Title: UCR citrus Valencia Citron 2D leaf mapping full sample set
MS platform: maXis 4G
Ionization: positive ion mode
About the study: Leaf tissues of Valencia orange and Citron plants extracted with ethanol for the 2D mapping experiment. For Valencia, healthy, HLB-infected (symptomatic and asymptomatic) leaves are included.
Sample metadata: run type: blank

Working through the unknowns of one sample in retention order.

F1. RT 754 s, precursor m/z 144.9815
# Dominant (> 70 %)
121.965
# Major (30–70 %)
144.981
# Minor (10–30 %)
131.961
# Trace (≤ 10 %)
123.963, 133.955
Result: Likely inorganic or metal-containing ion.

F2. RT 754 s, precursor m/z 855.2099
# Dominant (> 70 %)
855.207 [C42H40NaO18+ precursor]
# Minor (10–30 %)
371.096, 446.119
# Trace (≤ 10 %)
223.063, 224.058, 225.041, 226.047, 250.984, 267.007, 269.984, 282.050, 283.006, 285.011, 285.034, 286.013, 297.076, 299.062 [C9H15O11+], 301.062, 311.152, 343.018, 355.078, 357.066, 372.101, 373.108, 431.082, 437.886, 445.138 [C28H22NaO4+], 446.071, 447.140, 521.144, 557.777, 764.970, 808.997, 826.303, 847.806, 852.043
Result: Tentative composition C42H40NaO18+.

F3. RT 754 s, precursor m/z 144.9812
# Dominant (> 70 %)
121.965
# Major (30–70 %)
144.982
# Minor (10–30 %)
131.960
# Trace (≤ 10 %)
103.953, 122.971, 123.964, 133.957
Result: Likely inorganic or metal-containing ion.

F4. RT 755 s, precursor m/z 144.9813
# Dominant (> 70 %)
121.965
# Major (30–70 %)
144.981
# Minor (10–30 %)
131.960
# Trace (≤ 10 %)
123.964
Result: Likely inorganic or metal-containing ion.

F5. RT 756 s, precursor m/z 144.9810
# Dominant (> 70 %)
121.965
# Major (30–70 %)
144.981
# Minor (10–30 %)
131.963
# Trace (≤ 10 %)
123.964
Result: Likely inorganic or metal-containing ion.

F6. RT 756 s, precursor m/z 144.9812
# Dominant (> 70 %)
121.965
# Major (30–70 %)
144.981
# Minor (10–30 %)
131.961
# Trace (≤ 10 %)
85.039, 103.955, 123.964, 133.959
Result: Likely inorganic or metal-containing ion.

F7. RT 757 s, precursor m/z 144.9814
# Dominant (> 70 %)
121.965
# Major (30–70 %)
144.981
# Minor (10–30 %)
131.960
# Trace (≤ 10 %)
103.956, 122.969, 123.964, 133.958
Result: Likely inorganic or metal-containing ion.

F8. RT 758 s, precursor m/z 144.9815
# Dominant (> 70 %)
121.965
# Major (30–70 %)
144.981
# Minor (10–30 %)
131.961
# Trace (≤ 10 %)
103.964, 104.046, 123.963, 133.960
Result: Likely inorganic or metal-containing ion.

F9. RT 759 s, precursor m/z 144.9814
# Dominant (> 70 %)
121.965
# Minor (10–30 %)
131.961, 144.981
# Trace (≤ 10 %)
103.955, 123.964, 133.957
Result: Likely inorganic or metal-containing ion.

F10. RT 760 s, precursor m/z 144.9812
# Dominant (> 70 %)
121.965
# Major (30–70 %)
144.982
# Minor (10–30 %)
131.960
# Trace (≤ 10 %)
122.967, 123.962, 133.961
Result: Likely inorganic or metal-containing ion.

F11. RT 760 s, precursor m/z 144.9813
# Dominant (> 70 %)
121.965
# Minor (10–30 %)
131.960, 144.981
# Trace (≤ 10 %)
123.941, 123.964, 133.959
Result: Likely inorganic or metal-containing ion.

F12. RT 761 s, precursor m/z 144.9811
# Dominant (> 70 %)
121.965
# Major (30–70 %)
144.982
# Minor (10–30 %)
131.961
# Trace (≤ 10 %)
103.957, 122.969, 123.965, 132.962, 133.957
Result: Likely inorganic or metal-containing ion.

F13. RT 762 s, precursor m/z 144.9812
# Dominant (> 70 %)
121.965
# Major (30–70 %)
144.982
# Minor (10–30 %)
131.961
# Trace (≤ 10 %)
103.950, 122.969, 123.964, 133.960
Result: Likely inorganic or metal-containing ion.

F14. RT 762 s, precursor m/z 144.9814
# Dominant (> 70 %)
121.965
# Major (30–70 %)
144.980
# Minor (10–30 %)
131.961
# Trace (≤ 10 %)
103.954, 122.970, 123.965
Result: Likely inorganic or metal-containing ion.

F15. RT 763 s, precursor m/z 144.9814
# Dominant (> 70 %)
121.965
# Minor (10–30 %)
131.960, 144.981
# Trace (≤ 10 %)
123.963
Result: Likely inorganic or metal-containing ion.
